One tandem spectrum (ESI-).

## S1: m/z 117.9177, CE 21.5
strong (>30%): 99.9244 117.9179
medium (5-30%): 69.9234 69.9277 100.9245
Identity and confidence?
Likely inorganic or metal-containing ion. A better scan would help confirm this. Estimated probability 0.78. The spectrum may be mixed. Eluted at 1626 s.

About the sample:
Species: Solanum lycopersicum
Mass spectrometer: Thermo Q Exactive Plus Orbitrap
Treatment: hypoxia (48 h waterlogging)
Material: roots
Method: C30 reversed phase, negative mode
Strain: Moneymaker
Extract: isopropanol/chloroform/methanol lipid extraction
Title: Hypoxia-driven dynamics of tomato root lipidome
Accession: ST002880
